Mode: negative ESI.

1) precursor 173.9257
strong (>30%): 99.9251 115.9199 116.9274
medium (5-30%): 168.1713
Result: Reads as metal adduct ion. (p = 0.86). Retention 3.6 min. CE 57.

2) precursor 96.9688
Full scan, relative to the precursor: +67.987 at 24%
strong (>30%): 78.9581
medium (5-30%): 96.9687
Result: Best ion formula, uncertain: CH2ClO3-. This scan alone may not settle the call. (p = 0.79). Retention 3.6 min. CE 57.
Peaks:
- 78.9581: CClO2- (H2O lost)
- 96.9687: CH2ClO3- (precursor)

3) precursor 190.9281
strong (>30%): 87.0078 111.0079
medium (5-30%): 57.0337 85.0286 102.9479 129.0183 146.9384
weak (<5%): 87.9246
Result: Reads as inorganic or metal-containing ion. This scan alone may not settle the call. (p = 0.78) The spectrum may be mixed. Retention 3.6 min. CE 57.

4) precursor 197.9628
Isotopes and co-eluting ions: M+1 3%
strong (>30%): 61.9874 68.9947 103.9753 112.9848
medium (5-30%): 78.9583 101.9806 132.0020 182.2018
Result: Likely salt cluster ion: C2NO5F3Na-. (p = 0.97). Retention 3.6 min. CE 57.

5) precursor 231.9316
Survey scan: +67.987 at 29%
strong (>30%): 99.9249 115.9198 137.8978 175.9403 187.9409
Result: Reads as inorganic or metal-containing ion. (p = 0.65). Retention 3.6 min. CE 57.

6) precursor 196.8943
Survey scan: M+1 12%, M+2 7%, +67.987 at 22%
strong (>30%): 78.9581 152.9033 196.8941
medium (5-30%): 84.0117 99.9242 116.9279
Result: Precursor loses CO2 to 152.9033. Retention 3.6 min. CE 57.

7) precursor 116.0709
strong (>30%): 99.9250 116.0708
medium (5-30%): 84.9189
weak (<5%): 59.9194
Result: Best ion formula, uncertain: C5H10NO2-. The spectrum may be mixed. Retention 3.7 min. CE 57.

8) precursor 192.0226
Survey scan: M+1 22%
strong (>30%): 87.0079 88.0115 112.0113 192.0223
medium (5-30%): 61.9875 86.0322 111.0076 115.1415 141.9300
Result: Best ion formula, uncertain: C6H7O7-. What was isolated is the M+1 isotope of that ion. Retention 3.7 min. CE 57.

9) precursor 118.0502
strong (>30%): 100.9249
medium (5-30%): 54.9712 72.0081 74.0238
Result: Ion formula C4H8NO3-; adduct and structure open. The spectrum may be mixed. Retention 3.7 min. CE 57.

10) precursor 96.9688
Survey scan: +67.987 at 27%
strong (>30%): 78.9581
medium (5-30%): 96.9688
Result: Best ion formula, uncertain: CH2ClO3-. This scan alone may not settle the call. (p = 0.79). Retention 3.7 min. CE 57.
Peaks:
- 78.9581: CClO2- (H2O lost)
- 96.9688: CH2ClO3- (precursor)

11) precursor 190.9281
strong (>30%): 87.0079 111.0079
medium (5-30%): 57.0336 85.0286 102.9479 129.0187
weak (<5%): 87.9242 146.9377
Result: Reads as inorganic or metal-containing ion. This scan alone may not settle the call. (p = 0.78) The spectrum may be mixed. Retention 3.7 min. CE 57.

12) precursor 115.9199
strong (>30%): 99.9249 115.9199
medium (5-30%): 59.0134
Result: Reads as inorganic or metal-containing ion. This scan alone may not settle the call. (p = 0.78) The spectrum may be mixed. Retention 3.7 min. CE 57.

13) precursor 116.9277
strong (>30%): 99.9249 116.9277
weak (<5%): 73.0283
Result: Reads as inorganic or metal-containing ion. (p = 0.65). Retention 3.7 min. CE 57.

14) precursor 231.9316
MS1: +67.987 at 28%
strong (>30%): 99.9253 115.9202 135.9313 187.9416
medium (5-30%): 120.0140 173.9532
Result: Reads as inorganic or metal-containing ion. (p = 0.65). Retention 3.7 min. CE 57.

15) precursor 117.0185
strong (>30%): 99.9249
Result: Ion formula C4H5O4-; adduct and structure open. The spectrum may be mixed. Retention 3.7 min. CE 57.

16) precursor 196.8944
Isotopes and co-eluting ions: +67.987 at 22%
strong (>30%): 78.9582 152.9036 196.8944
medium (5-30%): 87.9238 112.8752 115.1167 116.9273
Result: Precursor loses CO2 to 152.9036. Retention 3.7 min. CE 57.

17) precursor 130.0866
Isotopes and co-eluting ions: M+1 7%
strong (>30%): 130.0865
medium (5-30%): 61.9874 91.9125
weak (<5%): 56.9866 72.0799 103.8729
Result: Best ion formula, uncertain: C6H12NO2-. Retention 3.7 min. CE 57.

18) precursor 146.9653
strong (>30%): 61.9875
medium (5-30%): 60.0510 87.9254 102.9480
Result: Reads as inorganic or metal-containing ion. This scan alone may not settle the call. (p = 0.78) The spectrum may be mixed. Retention 3.7 min. CE 57.

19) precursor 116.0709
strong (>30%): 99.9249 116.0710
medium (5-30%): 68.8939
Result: Ion formula C5H10NO2-; adduct and structure open. This scan alone may not settle the call. The spectrum may be mixed. Retention 3.7 min. CE 57.

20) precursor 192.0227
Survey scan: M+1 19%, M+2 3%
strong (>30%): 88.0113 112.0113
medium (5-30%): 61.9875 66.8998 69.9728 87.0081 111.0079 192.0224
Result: Best ion formula, uncertain: C6H7O7-. What was isolated is the M+1 isotope of that ion. Retention 3.7 min. CE 57.

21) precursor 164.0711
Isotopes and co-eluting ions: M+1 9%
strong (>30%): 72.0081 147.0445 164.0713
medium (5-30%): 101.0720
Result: Ion C9H10NO2-, likely [M-H]- of C9H11NO2; structure open. (p = 0.79). Retention 3.7 min. CE 57.
Chance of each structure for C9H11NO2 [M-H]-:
- Phenylalanine, NC(Cc1ccccc1)C(=O)O: 30%
- other: 70%
Peaks:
- 72.0081: C2H2NO2- (C7H8 lost)
- 147.0445: C9H7O2- (NH3 lost)
- 164.0713: C9H10NO2- (precursor)

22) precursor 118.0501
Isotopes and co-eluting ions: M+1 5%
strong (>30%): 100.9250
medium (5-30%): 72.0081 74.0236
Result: Ion formula C4H8NO3-; adduct and structure open. Retention 3.7 min. CE 57.

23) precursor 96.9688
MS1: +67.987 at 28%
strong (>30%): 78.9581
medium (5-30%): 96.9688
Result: Best ion formula, uncertain: CH2ClO3-. This scan alone may not settle the call. (p = 0.79). Retention 3.8 min. CE 57.
Peaks:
- 78.9581: CClO2- (H2O lost)
- 96.9688: CH2ClO3- (precursor)

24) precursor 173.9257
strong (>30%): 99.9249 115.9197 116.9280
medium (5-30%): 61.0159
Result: Reads as metal adduct ion. (p = 0.86). Retention 3.8 min. CE 57.

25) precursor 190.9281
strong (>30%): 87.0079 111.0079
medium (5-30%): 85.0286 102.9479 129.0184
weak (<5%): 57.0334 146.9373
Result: Reads as inorganic or metal-containing ion. This scan alone may not settle the call. (p = 0.78) The spectrum may be mixed. Retention 3.8 min. CE 57.

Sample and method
Instrument: Thermo Q Exactive HF hybrid Orbitrap
Study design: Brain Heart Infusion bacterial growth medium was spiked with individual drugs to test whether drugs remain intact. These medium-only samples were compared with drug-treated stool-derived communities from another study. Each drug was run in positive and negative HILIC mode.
Sample: run type: medium control; treatment: Memantinehydrochloride; dose: 20 µM; medium: Brain Heart Infusion; material: bacterial growth medium
Dataset: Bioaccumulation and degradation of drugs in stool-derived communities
